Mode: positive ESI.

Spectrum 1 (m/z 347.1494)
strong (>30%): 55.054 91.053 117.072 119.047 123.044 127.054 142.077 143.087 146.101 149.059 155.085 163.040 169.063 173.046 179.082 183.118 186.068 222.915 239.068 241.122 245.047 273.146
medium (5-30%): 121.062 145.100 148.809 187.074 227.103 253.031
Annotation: Ion formula probably C19H23O6+. It comes off at 6.0 min.

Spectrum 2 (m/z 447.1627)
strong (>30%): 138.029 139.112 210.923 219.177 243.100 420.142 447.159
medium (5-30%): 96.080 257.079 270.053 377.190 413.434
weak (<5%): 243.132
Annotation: Ion formula probably C21H28NaO9+. It comes off at 5.9 min.

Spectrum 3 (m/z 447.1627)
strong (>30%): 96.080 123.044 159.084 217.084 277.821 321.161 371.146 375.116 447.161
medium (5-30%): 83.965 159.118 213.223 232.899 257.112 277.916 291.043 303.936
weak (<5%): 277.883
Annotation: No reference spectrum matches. No confident formula. Low-mass fragments fit 123.044 C7H7O2+, 96.080 C6H10N+. It comes off at 5.9 min.

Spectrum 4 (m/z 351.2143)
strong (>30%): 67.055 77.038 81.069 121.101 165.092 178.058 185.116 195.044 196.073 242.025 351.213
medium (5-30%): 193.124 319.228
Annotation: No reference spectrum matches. No confident formula. Low-mass fragments fit 121.101 C9H13+, 77.038 C6H5+. It comes off at 6.0 min.

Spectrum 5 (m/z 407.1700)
strong (>30%): 107.048 131.050 [C9H7O+] 142.078 [C11H10+•] 155.086 175.076 [C11H11O2+] 184.087 191.071 [C11H11O3+] 209.096 [C15H13O+] 255.101 [C16H15O3+]
medium (5-30%): 55.017 [C3H3O+] 59.012 [C2H3O2+] 93.068 105.034 [C7H5O+] 121.064 [C8H9O+] 131.086 132.053 144.092 148.051 [C9H8O2+•] 153.056 159.043 [C10H7O2+] 189.054 [C11H9O3+] 197.060 [C13H9O2+] 199.111 [C14H15O+] 237.091 243.099 260.980 312.027 327.087 [C18H15O6+]
Annotation: Ion C21H27O8+, likely [M+H]+ of C21H26O8; structure open. (p = 0.74). It comes off at 5.9 min.

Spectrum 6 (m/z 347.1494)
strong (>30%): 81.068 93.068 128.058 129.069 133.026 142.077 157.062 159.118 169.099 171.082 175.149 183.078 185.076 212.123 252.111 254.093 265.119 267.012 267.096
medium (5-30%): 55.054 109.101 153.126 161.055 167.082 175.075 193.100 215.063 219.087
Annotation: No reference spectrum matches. No confident formula. Low-mass fragments fit 129.069 C10H9+, 109.101 C8H13+, 55.054 C4H7+. It comes off at 5.9 min.

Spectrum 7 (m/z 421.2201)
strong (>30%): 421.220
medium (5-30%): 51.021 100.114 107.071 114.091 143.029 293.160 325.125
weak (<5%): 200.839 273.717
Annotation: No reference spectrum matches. No confident formula. Low-mass fragments fit 114.091 C6H12NO+, 107.071 C4H11O3+. It comes off at 6.0 min.

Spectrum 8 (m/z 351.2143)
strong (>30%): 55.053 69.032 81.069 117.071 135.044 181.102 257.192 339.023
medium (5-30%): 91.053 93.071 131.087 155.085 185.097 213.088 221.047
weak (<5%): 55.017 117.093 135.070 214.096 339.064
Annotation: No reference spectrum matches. No confident formula. Low-mass fragments fit 155.085 C12H11+, 81.069 C6H9+. It comes off at 6.0 min.

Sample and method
Organism: Austrobuxus carunculatus
Preparation in this study: Fruit extracted with ethyl acetate; Agilent 6540 Q-TOF LC-MS/MS, DDA, positive ionisation.
Extract: ethyl acetate
Material: fruit
Method: Agilent 6540 Q-TOF, DDA, positive mode
Project: Austrobuxus carunculatus submission
